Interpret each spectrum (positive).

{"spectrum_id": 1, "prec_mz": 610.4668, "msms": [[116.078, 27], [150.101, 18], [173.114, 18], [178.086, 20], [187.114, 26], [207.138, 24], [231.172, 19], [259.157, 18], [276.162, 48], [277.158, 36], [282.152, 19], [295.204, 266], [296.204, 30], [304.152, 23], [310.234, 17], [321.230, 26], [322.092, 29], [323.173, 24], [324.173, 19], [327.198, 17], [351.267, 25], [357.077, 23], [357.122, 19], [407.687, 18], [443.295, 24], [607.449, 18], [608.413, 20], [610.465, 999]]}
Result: Ion formula probably C33H65NNaO7+. This ion alone may not settle the call. Eluted at 514 s.

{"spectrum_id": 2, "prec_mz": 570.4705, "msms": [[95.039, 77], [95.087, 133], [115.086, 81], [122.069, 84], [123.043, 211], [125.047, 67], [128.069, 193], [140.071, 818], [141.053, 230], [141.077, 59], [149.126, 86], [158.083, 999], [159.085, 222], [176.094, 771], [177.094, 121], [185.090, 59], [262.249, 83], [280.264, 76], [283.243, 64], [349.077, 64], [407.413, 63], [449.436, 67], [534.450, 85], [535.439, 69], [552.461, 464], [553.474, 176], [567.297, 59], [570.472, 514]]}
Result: Precursor loses H2O to 552.461. By mass alone: 115.086 C5H11N2O+. No formula scored well. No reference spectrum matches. Eluted at 542 s.

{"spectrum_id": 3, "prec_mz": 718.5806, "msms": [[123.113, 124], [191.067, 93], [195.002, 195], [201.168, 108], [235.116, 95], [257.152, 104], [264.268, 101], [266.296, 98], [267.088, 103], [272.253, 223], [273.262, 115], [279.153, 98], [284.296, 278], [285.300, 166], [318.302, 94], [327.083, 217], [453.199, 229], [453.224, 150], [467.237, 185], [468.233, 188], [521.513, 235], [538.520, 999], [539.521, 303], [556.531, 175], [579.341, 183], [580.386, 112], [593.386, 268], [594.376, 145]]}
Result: Precursor loses C6H10O5 to 556.531, C6H12O6 to 538.520. Assigned ions: 556.531 C34H70NO4+, 538.520 C34H68NO3+, 284.296 C18H38NO+, 264.268 C18H34N+, 257.152 C17H21O2+, 235.116 C10H19O6+. Ion C40H80NO9+, likely [M+H]+ of C40H79NO9; structure open. Eluted at 547 s.

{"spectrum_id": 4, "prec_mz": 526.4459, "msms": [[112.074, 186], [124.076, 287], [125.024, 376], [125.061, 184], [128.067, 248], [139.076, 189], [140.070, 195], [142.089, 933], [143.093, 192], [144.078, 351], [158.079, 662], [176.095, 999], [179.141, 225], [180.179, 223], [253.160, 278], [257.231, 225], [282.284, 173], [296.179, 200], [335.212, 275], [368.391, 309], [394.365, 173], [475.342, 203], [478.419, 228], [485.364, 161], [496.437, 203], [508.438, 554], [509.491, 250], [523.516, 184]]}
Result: Precursor loses H2O to 508.438, CH2O to 496.437. By mass alone: 139.076 C8H11O2+, 125.024 C6H5O3+, 124.076 C7H10NO+. No formula scored well. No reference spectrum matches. Eluted at 532 s.

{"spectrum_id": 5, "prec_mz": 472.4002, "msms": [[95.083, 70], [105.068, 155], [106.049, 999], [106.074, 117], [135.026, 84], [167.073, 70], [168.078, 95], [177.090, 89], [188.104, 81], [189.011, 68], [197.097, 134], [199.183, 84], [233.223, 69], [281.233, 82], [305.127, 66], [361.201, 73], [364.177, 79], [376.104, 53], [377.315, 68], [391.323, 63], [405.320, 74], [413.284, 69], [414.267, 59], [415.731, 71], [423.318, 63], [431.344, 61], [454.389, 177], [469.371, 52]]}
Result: Precursor loses H2O to 454.389. Peaks explained: 454.389 C27H52NO4+, 177.090 C11H13O2+, 106.049 C3H8NO3+. Ion formula probably C27H54NO5+. Eluted at 511 s.

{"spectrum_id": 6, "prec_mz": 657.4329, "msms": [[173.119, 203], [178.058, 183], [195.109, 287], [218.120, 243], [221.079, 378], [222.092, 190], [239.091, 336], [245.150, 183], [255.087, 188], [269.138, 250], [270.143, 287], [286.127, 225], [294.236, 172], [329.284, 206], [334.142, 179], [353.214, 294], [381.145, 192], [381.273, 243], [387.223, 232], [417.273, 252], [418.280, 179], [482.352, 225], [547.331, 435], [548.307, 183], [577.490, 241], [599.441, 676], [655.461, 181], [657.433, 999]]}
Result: Composition C37H62NaO8+; not identified further. This ion alone may not settle the call. Eluted at 518 s.

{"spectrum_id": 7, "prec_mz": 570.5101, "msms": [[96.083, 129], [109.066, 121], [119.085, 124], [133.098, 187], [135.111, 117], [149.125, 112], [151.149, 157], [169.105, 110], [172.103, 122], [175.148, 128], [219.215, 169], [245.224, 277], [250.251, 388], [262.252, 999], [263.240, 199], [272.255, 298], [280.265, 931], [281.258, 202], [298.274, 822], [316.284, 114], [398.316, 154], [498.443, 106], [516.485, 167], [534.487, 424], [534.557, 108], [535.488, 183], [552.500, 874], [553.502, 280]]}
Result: Precursor loses H2O to 552.500, 2 H2O to 534.487. Main product ions: 552.500 C34H66NO4+, 534.487 C34H64NO3+, 298.274 C18H36NO2+, 280.265 C18H34NO+, 262.252 C18H32N+, 250.251 C17H32N+. Ion C34H68NO5+, likely [M+H]+ of C34H67NO5; structure open. Eluted at 538 s.

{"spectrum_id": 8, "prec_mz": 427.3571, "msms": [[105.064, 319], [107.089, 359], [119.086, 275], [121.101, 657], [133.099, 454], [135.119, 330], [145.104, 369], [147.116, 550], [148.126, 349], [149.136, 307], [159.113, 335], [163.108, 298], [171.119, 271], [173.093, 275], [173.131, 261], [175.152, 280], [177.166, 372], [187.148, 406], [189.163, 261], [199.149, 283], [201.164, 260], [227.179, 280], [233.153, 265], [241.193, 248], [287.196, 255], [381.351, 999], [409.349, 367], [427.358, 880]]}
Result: Precursor loses H2O to 409.349, CH2O2 to 381.351. Assigned ions: 381.351 C28H45+, 121.101 C9H13+. Composition C29H47O2+; not identified further. Some main peaks are unassigned, so the spectrum may be mixed. Eluted at 491 s.

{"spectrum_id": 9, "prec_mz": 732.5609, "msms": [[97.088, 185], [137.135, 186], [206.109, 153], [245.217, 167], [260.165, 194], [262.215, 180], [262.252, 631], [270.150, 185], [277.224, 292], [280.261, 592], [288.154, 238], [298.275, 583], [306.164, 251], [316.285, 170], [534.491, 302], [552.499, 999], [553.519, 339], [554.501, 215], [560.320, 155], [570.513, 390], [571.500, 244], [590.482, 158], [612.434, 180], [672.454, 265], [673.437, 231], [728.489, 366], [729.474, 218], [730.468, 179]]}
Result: Precursor loses C6H12O6 to 552.499. Fragments: 552.499 C34H66NO4+, 298.275 C18H36NO2+, 280.261 C18H34NO+, 262.252 C18H32N+. Likely the lipid HexCer 34:1;O4 (C40H77NO10, [M+H]+). Eluted at 503 s.

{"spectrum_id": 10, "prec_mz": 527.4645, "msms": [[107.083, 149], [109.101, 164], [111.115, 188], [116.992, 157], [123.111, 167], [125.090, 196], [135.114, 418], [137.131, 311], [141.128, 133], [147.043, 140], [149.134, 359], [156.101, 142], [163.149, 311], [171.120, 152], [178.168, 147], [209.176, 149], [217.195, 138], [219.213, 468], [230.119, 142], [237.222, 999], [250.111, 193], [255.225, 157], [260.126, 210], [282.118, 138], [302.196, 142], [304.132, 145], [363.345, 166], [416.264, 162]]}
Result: Fragments: 237.222 C16H29O+, 163.149 C12H19+, 137.131 C10H17+, 109.101 C8H13+. Ion formula probably C32H63O5+. Some main peaks are unassigned, so the spectrum may be mixed. Eluted at 524 s.

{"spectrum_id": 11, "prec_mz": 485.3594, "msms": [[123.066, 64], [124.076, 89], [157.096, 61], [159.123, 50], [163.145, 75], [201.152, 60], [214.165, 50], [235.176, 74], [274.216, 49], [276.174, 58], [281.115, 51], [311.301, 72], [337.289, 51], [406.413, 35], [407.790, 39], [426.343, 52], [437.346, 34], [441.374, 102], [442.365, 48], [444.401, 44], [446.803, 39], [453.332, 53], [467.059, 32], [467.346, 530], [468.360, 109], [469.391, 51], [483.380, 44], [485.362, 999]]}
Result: Precursor loses H2O to 467.346. By mass alone: 159.123 C6H15N4O+. No formula scored well. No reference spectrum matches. Eluted at 491 s.

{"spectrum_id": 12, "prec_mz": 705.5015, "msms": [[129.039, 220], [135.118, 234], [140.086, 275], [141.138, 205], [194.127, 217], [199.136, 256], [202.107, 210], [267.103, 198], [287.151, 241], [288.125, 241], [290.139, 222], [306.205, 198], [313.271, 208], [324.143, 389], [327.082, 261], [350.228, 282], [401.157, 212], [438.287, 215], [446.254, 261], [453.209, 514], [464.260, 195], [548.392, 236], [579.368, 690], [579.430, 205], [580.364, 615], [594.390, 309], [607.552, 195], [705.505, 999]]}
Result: By mass alone: 141.138 C8H17N2+, 135.118 C10H15+. No formula scored well. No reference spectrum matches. Eluted at 548 s.

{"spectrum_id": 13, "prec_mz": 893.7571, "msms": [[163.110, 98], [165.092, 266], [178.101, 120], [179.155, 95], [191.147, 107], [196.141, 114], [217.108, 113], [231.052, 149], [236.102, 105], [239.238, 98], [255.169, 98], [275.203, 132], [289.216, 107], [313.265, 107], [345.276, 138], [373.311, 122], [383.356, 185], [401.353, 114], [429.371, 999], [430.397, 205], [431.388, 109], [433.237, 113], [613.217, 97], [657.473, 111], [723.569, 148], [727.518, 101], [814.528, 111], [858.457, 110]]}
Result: Ion formula probably C58H101O6+. Likely class: Glycerolipids. Eluted at 550 s.

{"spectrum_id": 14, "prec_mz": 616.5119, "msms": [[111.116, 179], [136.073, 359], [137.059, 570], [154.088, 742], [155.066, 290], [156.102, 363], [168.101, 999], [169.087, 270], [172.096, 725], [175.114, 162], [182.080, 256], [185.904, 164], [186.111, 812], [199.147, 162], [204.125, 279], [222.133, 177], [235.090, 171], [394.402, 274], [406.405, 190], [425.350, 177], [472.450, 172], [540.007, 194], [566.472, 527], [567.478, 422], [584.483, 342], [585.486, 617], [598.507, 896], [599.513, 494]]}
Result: Precursor loses CH4O to 584.483. Assigned ions: 598.507 C35H68NO6+, 168.101 C9H14NO2+. Ion formula probably C35H70NO7+. Eluted at 542 s.

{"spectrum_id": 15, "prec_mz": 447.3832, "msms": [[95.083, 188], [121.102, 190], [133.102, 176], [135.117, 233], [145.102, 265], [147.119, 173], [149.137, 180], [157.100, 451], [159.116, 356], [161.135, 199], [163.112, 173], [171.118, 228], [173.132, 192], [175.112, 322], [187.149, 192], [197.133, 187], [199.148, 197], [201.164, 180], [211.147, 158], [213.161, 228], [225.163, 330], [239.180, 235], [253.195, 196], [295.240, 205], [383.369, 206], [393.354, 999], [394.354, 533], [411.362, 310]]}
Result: Precursor loses 2 H2O to 411.362, CH2O2 + H2O to 383.369. Main product ions: 225.163 C17H21+, 159.116 C12H15+, 157.100 C12H13+. Ion C29H51O3+, likely [M+H]+ of C29H50O3; structure open. Likely class: Steroids and steroid derivatives. Eluted at 525 s.

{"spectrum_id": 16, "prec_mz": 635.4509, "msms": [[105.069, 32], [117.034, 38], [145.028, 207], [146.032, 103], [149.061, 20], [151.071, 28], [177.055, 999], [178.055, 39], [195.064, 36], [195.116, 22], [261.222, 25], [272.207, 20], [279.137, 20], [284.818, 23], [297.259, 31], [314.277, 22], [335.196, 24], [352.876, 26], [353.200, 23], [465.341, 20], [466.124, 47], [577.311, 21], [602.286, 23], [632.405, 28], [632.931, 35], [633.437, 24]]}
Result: Main product ions: 177.055 C10H9O3+, 145.028 C9H5O2+. [M+H]+ of C37H62O8; a weak lead is COc1cc(C=CC(=O)OCCCCCCCCCCCCCCCCCCCCCCCC(=O)OCC(O)CO)ccc1O or something close to it. Eluted at 516 s.
Candidates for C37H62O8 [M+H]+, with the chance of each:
  0.23 COc1cc(C=CC(=O)OCCCCCCCCCCCCCCCCCCCCCCCC(=O)OCC(O)CO)ccc1O
  0.03 COc1cc(C=CC(=O)OCC(O)COC(=O)CCCCCCCCCCCCCCCCCCCCCCCO)ccc1O (in silico)
  0.74 none of these

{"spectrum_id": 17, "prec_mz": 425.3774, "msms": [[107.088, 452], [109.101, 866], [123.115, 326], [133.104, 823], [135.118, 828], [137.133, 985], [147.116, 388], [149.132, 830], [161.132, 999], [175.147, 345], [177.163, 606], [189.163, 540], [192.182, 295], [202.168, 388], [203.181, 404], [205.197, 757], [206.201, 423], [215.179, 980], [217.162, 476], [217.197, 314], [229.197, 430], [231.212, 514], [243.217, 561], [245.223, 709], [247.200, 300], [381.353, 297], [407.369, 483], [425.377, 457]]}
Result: Precursor loses H2O to 407.369. Fragments: 161.132 C12H17+, 137.133 C10H17+. Composition C30H49O+; not identified further. Eluted at 497 s.

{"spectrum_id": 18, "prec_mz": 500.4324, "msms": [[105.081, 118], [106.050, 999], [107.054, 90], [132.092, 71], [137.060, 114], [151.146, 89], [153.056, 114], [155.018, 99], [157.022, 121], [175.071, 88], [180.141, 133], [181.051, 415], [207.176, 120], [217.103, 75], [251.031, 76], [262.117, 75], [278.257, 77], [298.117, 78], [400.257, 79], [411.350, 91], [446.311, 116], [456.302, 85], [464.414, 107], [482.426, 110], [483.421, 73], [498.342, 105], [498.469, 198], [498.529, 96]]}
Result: Precursor loses 2 H2O to 464.414. Fragment formulas: 137.060 C8H9O2+, 106.050 C3H8NO3+. Ion formula probably C29H58NO5+. Eluted at 538 s.

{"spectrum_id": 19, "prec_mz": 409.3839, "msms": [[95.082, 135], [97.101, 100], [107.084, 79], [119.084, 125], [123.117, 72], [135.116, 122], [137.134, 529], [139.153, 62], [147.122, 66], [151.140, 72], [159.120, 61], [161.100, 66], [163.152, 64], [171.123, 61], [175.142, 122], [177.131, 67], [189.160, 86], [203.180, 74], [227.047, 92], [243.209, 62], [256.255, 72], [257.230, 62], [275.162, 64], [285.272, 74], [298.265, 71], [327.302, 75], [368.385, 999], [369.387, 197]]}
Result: By mass alone: 123.117 C9H15+, 97.101 C7H13+. No formula scored well. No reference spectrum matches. Eluted at 569 s.

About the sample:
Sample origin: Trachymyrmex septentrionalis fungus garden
Acquired on: maXis
Study design: Fungus gardens of the ant Trachymyrmex septentrionalis were extracted and profiled by LC-MS/MS for metabolomics. Samples are numbered fungus garden extracts with no explicit treatment groups, alongside methanol blanks and standard mixes.
Method: C18 UHPLC, maXis Q-TOF ESI
Material: fungus garden
Extract: DCM:MeOH 2:1
Title: 20180213 NSF FGA metadata MassIVE
